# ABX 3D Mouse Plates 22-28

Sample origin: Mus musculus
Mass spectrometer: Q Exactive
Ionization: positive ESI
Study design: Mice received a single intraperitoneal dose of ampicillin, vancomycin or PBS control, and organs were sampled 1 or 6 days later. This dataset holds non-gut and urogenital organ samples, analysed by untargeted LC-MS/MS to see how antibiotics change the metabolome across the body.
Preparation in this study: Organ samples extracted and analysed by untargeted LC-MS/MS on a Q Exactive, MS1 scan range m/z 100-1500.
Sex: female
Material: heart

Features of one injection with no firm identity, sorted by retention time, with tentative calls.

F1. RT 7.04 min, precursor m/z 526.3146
m/z 57.0702 (0.203) C4H9+; 67.0545 (0.037); 69.0702 (0.034); 71.0858 (0.318) C5H11+; 81.0701 (0.057) C6H9+; 83.0857 (0.043) C6H11+; 85.1013 (0.153) C6H13+; 86.0965 (0.121) C5H12N+; 88.0395 (0.261) C3H6NO2+; 89.0596 (0.193) C4H9O2+; 91.9128 (0.040); 95.0856 (0.118) C7H11+; 97.1010 (0.048) C7H13+; 98.9841 (0.045) H4O4P+; 100.1323 (0.029); 104.1069 (0.453) C5H14NO+; 105.1103 (0.101); 106.0499 (0.126) C3H8NO3+; 109.1009 (0.055) C8H13+; 111.1171 (0.048) C8H15+; 133.0859 (0.111) C6H13O3+; 155.0109 (0.188) C3H8O5P+; 173.0209 (0.036); 184.0733 (0.569) C5H15NO4P+; 185.0767 (0.175); 341.3047 (1.000) C21H41O3+; 342.3081 (0.106); 421.2753 (0.056)
A weak lead: LPS 18:0, C24H48NO9P, [M+H]+.

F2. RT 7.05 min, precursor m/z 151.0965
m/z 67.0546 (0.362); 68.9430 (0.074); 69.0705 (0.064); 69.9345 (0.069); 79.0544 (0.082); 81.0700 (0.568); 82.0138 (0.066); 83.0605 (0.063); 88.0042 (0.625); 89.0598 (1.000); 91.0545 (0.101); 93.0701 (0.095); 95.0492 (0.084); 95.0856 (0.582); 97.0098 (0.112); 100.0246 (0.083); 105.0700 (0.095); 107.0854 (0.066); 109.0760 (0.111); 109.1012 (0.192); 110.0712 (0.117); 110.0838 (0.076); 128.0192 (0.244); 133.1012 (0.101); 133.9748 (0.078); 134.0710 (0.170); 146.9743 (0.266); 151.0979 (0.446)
Likely Triethylene glycol, OCCOCCOCCO (C6H14O4, [M+H]+).

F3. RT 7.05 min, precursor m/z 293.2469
m/z 67.0546 (0.639) C5H7+; 69.0702 (0.106) C5H9+; 79.0545 (0.082) C6H7+; 81.0700 (0.984) C6H9+; 83.0857 (0.090) C6H11+; 93.0698 (0.130) C7H9+; 95.0855 (1.000) C7H11+; 97.1011 (0.061) C7H13+; 105.0698 (0.057) C8H9+; 107.0856 (0.127) C8H11+; 109.1012 (0.519) C8H13+; 121.1011 (0.149) C9H13+; 123.1168 (0.278) C9H15+; 131.0856 (0.071) C10H11+; 133.1011 (0.064) C10H13+; 135.1169 (0.128) C10H15+; 137.1324 (0.171) C10H17+; 145.1012 (0.070) C11H13+; 147.1169 (0.076) C11H15+; 149.1326 (0.092) C11H17+; 151.1482 (0.057) C11H19+; 159.1169 (0.090) C12H15+; 163.1483 (0.072) C12H19+; 173.1325 (0.106); 187.1479 (0.068); 243.2111 (0.085) C18H27+ (loss of CH6O2); 261.2209 (0.104) C18H29O+ (loss of CH4O); 293.2467 (0.210) C19H33O2+ precursor
A weak lead: FA 18:3 methyl ester, C19H32O2, [M+H]+.

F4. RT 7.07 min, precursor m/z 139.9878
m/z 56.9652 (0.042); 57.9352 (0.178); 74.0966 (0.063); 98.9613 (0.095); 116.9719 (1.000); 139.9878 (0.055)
Reads as inorganic or metal-containing ion. This scan alone may not settle the call.

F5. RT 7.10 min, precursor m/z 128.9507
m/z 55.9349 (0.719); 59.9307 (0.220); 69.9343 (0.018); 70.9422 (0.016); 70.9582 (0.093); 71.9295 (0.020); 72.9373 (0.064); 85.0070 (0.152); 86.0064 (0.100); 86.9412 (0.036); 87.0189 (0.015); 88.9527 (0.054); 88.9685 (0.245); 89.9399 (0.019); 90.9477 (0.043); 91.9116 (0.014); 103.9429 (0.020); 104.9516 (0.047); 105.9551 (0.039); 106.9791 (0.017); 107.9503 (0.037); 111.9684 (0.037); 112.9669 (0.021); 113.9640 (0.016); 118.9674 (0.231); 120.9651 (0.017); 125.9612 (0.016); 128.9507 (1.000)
Reads as inorganic or metal-containing ion.

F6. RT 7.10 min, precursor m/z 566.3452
m/z 57.0340 (0.078) C3H5O+; 58.0656 (0.021); 67.0544 (0.023); 75.0443 (0.032); 81.0699 (0.022); 84.0809 (0.120) C5H10N+; 86.0966 (0.021); 95.0853 (0.037); 101.0233 (0.242) C4H5O3+; 175.0602 (0.239) C7H11O5+; 184.0734 (0.382) C5H15NO4P+; 255.0250 (0.032); 294.3150 (1.000) C20H40N+; 295.3188 (0.110); 392.2410 (0.035); 392.2923 (0.984) C20H43NO4P+; 393.2969 (0.116); 425.3242 (0.045)
A weak lead: PE O-22:2;O2, C27H52NO9P, [M+H]+.

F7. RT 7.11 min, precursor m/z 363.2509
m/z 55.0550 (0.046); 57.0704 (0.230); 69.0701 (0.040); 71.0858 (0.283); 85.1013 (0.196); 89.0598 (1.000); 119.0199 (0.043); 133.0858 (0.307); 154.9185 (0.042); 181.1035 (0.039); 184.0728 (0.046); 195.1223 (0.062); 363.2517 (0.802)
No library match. No confident formula. Small ions: 133.0858 C6H13O3+, 89.0598 C4H9O2+, 85.1013 C6H13+, 71.0858 C5H11+, 57.0704 C4H9+. Commonly read as 133.0858 (polyethylene glycol unit), 89.0598 (polyethylene glycol unit), though other structures fit.

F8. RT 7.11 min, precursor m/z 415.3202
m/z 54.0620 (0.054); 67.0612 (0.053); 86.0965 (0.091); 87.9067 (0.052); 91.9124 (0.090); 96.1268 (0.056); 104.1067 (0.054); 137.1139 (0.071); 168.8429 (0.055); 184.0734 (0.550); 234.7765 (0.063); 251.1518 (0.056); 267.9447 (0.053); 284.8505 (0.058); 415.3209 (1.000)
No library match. No confident formula. Small ions: 104.1067 C5H14NO+, 86.0965 C5H12N+.

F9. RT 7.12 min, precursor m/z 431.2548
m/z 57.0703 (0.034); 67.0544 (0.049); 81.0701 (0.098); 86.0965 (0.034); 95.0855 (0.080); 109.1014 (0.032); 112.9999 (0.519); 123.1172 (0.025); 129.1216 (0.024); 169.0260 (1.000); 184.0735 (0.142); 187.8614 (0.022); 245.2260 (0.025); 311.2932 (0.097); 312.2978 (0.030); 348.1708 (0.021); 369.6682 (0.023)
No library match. Candidate ion formulas, none certain: C22H40O6P+ 0.63; C24H40KO4+ 0.11. Top candidate: [M+H]+ of C22H39O6P. Assuming C22H40O6P+: peaks explained: 169.0260 C4H10O5P+, 112.9999 CH6O4P+, 95.0855 C7H11+, 81.0701 C6H9+, 67.0544 C5H7+.

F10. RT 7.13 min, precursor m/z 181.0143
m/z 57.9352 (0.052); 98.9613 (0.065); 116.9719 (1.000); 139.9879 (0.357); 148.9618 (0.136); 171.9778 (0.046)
Reads as inorganic or metal-containing ion.

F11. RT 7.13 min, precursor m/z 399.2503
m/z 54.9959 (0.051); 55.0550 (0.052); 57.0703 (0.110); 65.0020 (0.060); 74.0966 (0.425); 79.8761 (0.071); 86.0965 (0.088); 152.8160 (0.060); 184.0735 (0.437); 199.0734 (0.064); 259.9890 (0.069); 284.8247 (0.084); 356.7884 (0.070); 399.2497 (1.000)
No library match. No confident formula. Small ions: 86.0965 C5H12N+, 74.0966 C4H12N+, 57.0703 C4H9+.

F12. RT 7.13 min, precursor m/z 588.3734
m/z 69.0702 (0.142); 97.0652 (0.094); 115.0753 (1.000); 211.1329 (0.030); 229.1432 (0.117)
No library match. Candidate ion formulas, none certain: C30H54NO10+ 0.78. Assuming C30H54NO10+: fragments: 229.1432 C12H21O4+, 115.0753 C6H11O2+, 97.0652 C6H9O+, 69.0702 C5H9+.

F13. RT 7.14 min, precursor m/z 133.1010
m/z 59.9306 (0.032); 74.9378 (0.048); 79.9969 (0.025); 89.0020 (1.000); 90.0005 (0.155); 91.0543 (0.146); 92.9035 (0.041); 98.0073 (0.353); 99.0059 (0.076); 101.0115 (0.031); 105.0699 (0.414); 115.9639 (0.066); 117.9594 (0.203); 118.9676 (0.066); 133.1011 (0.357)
Tentative composition C10H13+. Much of the strong signal is not assigned to this ion.

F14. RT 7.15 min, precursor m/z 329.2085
m/z 56.9110 (0.022); 59.0496 (0.034) C3H7O+; 67.0545 (0.033) C5H7+; 69.0701 (0.043) C5H9+; 71.0856 (0.031) C5H11+; 81.0700 (0.056) C6H9+; 91.9137 (0.032); 93.0700 (0.114) C7H9+; 95.0158 (0.040); 95.0855 (0.047) C7H11+; 107.0861 (0.024) C8H11+; 117.0696 (0.046) C9H9+; 119.0857 (0.041) C9H11+; 121.1008 (0.036) C9H13+; 131.0857 (0.043) C10H11+; 133.1007 (0.044) C10H13+; 135.1169 (0.035) C10H15+; 145.1015 (0.051) C11H13+; 149.9923 (0.026); 159.1171 (0.035) C12H15+; 219.2109 (0.036) C16H27+; 220.8290 (0.029); 286.8507 (0.028); 311.2354 (0.039); 329.2084 (1.000) C19H30NaO3+ precursor
Tentative composition C19H30NaO3+.
Possible structures for C19H30O3 [M+Na]+ (probability): Oxandrolone, CC12COC(=O)CC1CCC1C2CCC2(C)C1CCC2(C)O: 0.23 | none of these: 0.77

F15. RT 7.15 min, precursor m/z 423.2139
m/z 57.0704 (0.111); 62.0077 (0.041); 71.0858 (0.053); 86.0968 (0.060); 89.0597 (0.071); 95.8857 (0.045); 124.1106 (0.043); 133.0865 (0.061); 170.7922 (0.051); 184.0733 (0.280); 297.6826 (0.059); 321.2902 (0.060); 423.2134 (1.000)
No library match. No confident formula. Small ions: 133.0865 C6H13O3+, 89.0597 C4H9O2+, 86.0968 C5H12N+, 71.0858 C5H11+, 57.0704 C4H9+. Commonly read as 133.0865 (polyethylene glycol unit), 89.0597 (polyethylene glycol unit), though other structures fit.
